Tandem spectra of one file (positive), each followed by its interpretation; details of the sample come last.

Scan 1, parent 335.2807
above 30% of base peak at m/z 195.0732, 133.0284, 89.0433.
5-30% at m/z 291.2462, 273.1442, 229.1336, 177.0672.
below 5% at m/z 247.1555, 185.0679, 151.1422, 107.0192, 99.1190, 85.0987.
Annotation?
Composition C18H39O5+; not identified further. A better scan would help confirm this. Much of the strong signal is not assigned to this ion. Observed at 6.5 min.

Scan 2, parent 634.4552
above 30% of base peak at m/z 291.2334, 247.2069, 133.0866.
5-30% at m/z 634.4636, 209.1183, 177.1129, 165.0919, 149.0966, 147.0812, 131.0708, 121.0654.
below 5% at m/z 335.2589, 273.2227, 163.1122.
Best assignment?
[M+NH4]+ of C33H60O10; best candidate, uncertain: Nonoxynol-9, CCCCCCCCCc1ccc(OCCOCCOCCOCCOCCOCCOCCOCCOCCO)cc1. Observed at 6.7 min.
Structure candidates for C33H60O10 [M+NH4]+, most likely first: Nonoxynol-9, CCCCCCCCCc1ccc(OCCOCCOCCOCCOCCOCCOCCOCCOCCO)cc1 (0.52); CCC(C)CCC(CC)c1ccc(OCCOCCOCCOCCOCCOCCOCCOCCOCCO)cc1 (0.07); CCC(C)CC(C)(CC)c1ccc(OCCOCCOCCOCCOCCOCCOCCOCCOCCO)cc1 (0.06); CCCCCCC(C)(C)c1ccc(OCCOCCOCCOCCOCCOCCOCCOCCOCCO)cc1 (0.05); none of these (0.30)
Peak assignments: 121.0654 C8H9O+; 131.0708 C6H11O3+; 133.0866 C6H13O3+; 147.0812 C10H11O+; 149.0966 C10H13O+; 163.1122 C11H15O+; 165.0919 C10H13O2+; 177.1129 C8H17O4+; 209.1183 C12H17O3+; 247.2069 C17H27O+; 273.2227 C19H29O+; 291.2334 C19H31O2+; 335.2589 C21H35O3+

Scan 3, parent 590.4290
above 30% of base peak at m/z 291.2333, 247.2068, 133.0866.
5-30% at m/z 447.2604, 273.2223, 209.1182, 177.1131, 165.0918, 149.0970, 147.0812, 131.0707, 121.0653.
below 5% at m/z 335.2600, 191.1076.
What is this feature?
Tentatively CCCCCCCCCc1ccc(OCCOCCOCCOCCOCCOCCOCCOCCO)cc1 or a related isomer (C31H56O9, [M+NH4]+). Observed at 6.7 min.
Structure candidates for C31H56O9 [M+NH4]+, most likely first: CCCCCCCCCc1ccc(OCCOCCOCCOCCOCCOCCOCCOCCO)cc1 (0.32); CCCCCCC(C)(C)c1ccc(OCCOCCOCCOCCOCCOCCOCCOCCO)cc1 (0.06); CCC(C)CCC(CC)c1ccc(OCCOCCOCCOCCOCCOCCOCCOCCO)cc1 (0.04); CCCCC(CCCC)c1ccc(OCCOCCOCCOCCOCCOCCOCCOCCO)cc1 (0.04); CCCCCC(C)(CC)c1ccc(OCCOCCOCCOCCOCCOCCOCCOCCO)cc1 (0.03); none of these (0.51)
Peak assignments: 121.0653 C8H9O+; 131.0707 C6H11O3+; 147.0812 C10H11O+; 149.0970 C10H13O+; 165.0918 C10H13O2+; 191.1076 C12H15O2+; 209.1182 C12H17O3+; 247.2068 C17H27O+; 273.2223 C19H29O+; 291.2333 C19H31O2+; 447.2604 C22H39O9+ (loss of C9H21N)

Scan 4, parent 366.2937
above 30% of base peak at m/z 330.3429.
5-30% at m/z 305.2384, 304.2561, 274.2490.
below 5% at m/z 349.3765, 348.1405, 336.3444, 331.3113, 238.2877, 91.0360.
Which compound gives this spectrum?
Composition C23H41ClN+; not identified further. A better scan would help confirm this. Much of the strong signal is not assigned to this ion. Observed at 7.0 min.

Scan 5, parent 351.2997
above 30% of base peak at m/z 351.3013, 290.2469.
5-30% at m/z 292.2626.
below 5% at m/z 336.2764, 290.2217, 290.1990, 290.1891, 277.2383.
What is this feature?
Ion formula probably C19H40N2NaO2+. Observed at 6.7 min.
Structure candidates for C19H40N2O2 [M+Na]+, most likely first: N,N-dimethyl-3-(tetradecanoylamino)propan-1-amine oxide, CCCCCCCCCCCCCC(=O)NCCC[N+](C)(C)[O-] (0.30); none of these (0.70)
Peak assignments: 290.2469 C17H33NNaO+ (loss of C2H7NO); 292.2626 C17H35NNaO+ (loss of C2H5NO); 351.3013 C19H40N2NaO2+ (precursor)

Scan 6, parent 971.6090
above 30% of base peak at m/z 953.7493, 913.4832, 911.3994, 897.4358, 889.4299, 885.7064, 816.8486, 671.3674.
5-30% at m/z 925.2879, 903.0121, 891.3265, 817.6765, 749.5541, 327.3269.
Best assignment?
Ion formula probably C50H87N2O16+. Another ion of the same compound would help confirm this. Much of the strong signal is not assigned to this ion. Observed at 7.0 min.

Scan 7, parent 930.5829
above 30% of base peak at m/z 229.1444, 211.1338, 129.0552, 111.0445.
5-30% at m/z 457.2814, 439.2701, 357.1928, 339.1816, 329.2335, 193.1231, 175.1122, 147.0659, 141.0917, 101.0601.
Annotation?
Likely formula C48H80O16 ([M+NH4]+, ion C48H84NO16+). Observed at 6.9 min.
Peak assignments: 101.0601 C5H9O2+; 111.0445 C6H7O2+; 129.0552 C6H9O3+; 141.0917 C8H13O2+; 147.0659 C6H11O4+; 175.1122 C12H15O+; 193.1231 C12H17O2+; 211.1338 C12H19O3+; 229.1444 C12H21O4+; 329.2335 C18H33O5+; 339.1816 C18H27O6+; 357.1928 C18H29O7+; 439.2701 C24H39O7+; 457.2814 C24H41O8+

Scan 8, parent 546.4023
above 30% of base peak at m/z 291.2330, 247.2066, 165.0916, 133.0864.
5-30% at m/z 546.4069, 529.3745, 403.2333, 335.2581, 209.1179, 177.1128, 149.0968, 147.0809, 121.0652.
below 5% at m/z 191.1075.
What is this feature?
Tentatively CCCCCCCCCc1ccc(OCCOCCOCCOCCOCCOCCOCCO)cc1 or a related isomer (C29H52O8, [M+NH4]+). Observed at 6.8 min.
Structure candidates for C29H52O8 [M+NH4]+, most likely first: CCCCCCCCCc1ccc(OCCOCCOCCOCCOCCOCCOCCO)cc1 (0.21); CCCCCCC(C)(C)c1ccc(OCCOCCOCCOCCOCCOCCOCCO)cc1 (0.17); none of these (0.62)
Peak assignments: 121.0652 C8H9O+; 147.0809 C10H11O+; 149.0968 C10H13O+; 165.0916 C10H13O2+; 191.1075 C12H15O2+; 209.1179 C12H17O3+; 247.2066 C17H27O+; 291.2330 C19H31O2+; 403.2333 C20H35O8+ (loss of C9H21N); 529.3745 C29H53O8+ (loss of NH3); 546.4069 C29H56NO8+ (precursor)

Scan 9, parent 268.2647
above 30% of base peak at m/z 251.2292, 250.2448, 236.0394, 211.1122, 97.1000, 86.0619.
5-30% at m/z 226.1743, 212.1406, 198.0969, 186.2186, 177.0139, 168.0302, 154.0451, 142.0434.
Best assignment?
Ion formula probably C17H34NO+. A better scan would help confirm this. Much of the strong signal is not assigned to this ion. Observed at 6.5 min.

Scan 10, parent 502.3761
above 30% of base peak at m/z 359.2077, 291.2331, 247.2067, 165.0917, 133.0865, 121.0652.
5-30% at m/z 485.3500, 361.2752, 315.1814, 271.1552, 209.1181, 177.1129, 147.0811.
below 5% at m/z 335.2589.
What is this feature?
Tentatively CCCCCCCCCc1ccc(OCCOCCOCCOCCOCCOCCO)cc1 or a related isomer (C27H48O7, [M+NH4]+). Observed at 6.9 min.
Structure candidates for C27H48O7 [M+NH4]+, most likely first: CCCCCCCCCc1ccc(OCCOCCOCCOCCOCCOCCO)cc1 (0.37); CCCCCCC(C)(C)c1ccc(OCCOCCOCCOCCOCCOCCO)cc1 (0.29); CCC(C)CCC(CC)c1ccc(OCCOCCOCCOCCOCCOCCO)cc1 (0.04); none of these (0.30)
Peak assignments: 121.0652 C8H9O+; 147.0811 C10H11O+; 165.0917 C10H13O2+; 209.1181 C12H17O3+; 247.2067 C17H27O+; 271.1552 C14H23O5+; 315.1814 C16H27O6+ (loss of C11H25NO); 359.2077 C18H31O7+ (loss of C9H21N); 485.3500 C27H49O7+ (loss of NH3)

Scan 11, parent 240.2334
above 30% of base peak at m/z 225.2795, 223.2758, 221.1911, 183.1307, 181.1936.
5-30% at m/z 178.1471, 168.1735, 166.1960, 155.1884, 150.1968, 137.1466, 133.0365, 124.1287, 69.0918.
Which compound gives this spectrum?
Ion formula probably C15H30NO+. A better scan would help confirm this. Much of the strong signal is not assigned to this ion. Observed at 6.7 min.

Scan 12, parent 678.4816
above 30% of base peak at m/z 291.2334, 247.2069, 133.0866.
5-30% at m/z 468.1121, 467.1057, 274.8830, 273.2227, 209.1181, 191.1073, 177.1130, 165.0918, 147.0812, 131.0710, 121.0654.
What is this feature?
Tentatively CCCCCCCCCc1ccc(OCCOCCOCCOCCOCCOCCOCCOCCOCCOCCO)cc1 or a related isomer (C35H64O11, [M+NH4]+). Observed at 6.5 min.
Structure candidates for C35H64O11 [M+NH4]+, most likely first: CCCCCCCCCc1ccc(OCCOCCOCCOCCOCCOCCOCCOCCOCCOCCO)cc1 (0.34); CC(C)CC(C)CC(C)c1ccc(OCCOCCOCCOCCOCCOCCOCCOCCOCCOCCO)cc1 (0.06); CCC(C)CCC(CC)c1ccc(OCCOCCOCCOCCOCCOCCOCCOCCOCCOCCO)cc1 (0.06); CCCCCCC(C)(C)c1ccc(OCCOCCOCCOCCOCCOCCOCCOCCOCCOCCO)cc1 (0.04); CC(C)CCCCCCc1ccc(OCCOCCOCCOCCOCCOCCOCCOCCOCCOCCO)cc1 (0.03); none of these (0.47)
Peak assignments: 121.0654 C8H9O+; 131.0710 C6H11O3+; 133.0866 C6H13O3+; 147.0812 C10H11O+; 165.0918 C10H13O2+; 177.1130 C8H17O4+; 191.1073 C12H15O2+; 209.1181 C12H17O3+; 247.2069 C17H27O+; 273.2227 C19H29O+; 291.2334 C19H31O2+

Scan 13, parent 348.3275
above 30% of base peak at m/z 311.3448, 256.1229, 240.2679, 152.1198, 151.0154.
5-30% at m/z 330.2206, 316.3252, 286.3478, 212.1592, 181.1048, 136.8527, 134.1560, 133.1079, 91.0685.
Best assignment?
Ion formula probably C23H42NO+. A better scan would help confirm this. Much of the strong signal is not assigned to this ion. Observed at 6.6 min.

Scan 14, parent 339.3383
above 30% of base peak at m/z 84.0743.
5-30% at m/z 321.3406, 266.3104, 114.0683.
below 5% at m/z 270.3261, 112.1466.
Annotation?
Composition C21H43N2O+; not identified further. A better scan would help confirm this. Much of the strong signal is not assigned to this ion. Observed at 6.8 min.

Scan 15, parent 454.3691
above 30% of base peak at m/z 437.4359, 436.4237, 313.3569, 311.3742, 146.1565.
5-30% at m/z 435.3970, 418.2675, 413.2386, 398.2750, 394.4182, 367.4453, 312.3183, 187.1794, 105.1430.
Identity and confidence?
Ion formula probably C30H48NO2+. A better scan would help confirm this. Much of the strong signal is not assigned to this ion. Observed at 6.5 min.

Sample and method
Sample origin: Homo sapiens
MS platform: LTQ Orbitrap Velos
Strain: HEK293T
Time: 48 h
Material: cells
Treatment: viral protein orf9b plasmid
Project: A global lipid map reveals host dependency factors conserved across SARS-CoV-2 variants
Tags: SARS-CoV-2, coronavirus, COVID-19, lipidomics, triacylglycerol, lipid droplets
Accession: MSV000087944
